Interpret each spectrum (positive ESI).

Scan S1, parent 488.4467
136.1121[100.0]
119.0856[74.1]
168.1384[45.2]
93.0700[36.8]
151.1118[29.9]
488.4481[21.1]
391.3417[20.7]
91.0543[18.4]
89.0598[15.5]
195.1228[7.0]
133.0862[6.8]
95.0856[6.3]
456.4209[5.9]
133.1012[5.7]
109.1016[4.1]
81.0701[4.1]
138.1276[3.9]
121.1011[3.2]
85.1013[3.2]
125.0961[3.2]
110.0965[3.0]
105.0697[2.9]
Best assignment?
Best ion formula, uncertain: C32H58NO2+. Retention time: 733 s.
Peak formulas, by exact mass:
- 81.0701 = C6H9+
- 91.0543 = C7H7+
- 93.0700 = C7H9+
- 95.0856 = C7H11+
- 109.1016 = C8H13+
- 119.0856 = C9H11+
- 133.1012 = C10H13+
- 136.1121 = C9H14N+
- 151.1118 = C10H15O+
- 168.1384 = C10H18NO+
- 456.4209 = C31H54NO+ (CH4O lost)
- 488.4481 = C32H58NO2+ precursor

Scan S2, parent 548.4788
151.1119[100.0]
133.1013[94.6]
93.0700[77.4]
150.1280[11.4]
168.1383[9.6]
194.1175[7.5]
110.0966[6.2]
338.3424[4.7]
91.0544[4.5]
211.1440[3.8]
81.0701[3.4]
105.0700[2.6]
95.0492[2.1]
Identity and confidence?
Best ion formula, uncertain: C33H62N3O3+. Another ion of the same compound would help confirm this. Retention time: 732 s.
Peak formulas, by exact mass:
- 91.0544 = C7H7+
- 93.0700 = C7H9+
- 110.0966 = C7H12N+
- 133.1013 = C10H13+
- 150.1280 = C10H16N+
- 151.1119 = C10H15O+
- 168.1383 = C10H18NO+
- 194.1175 = C11H16NO2+
- 338.3424 = C22H44NO+

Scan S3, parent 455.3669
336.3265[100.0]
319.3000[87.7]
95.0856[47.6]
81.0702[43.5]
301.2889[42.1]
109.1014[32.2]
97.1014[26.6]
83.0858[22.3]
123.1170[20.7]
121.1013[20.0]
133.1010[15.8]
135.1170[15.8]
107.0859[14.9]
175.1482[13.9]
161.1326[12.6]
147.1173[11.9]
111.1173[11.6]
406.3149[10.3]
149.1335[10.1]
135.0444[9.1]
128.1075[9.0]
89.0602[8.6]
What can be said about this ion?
Low-mass fragments fit 161.1326 C12H17+, 147.1173 C11H15+, 135.1170 C10H15+, 133.1010 C10H13+, 128.1075 C7H14NO+, 123.1170 C9H15+, 121.1013 C9H13+, 111.1173 C8H15+, 109.1014 C8H13+, 107.0859 C8H11+, 97.1014 C7H13+, 95.0856 C7H11+, 89.0602 C4H9O2+, 83.0858 C6H11+, 81.0702 C6H9+. Candidate ion formulas, none certain: C26H51N2O2S+ (97% of fragment height). Retention time: 676 s.

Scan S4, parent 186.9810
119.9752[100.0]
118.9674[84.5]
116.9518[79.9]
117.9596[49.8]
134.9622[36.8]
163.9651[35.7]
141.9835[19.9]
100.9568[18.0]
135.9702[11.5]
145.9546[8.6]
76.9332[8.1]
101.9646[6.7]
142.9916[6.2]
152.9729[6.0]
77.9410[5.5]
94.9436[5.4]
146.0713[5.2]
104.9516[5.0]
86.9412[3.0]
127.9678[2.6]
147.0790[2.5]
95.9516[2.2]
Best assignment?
Reads as inorganic or metal-containing ion. Retention time: 700 s.

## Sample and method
Source given for the study: environmental samples
Instrument: Q Exactive
Study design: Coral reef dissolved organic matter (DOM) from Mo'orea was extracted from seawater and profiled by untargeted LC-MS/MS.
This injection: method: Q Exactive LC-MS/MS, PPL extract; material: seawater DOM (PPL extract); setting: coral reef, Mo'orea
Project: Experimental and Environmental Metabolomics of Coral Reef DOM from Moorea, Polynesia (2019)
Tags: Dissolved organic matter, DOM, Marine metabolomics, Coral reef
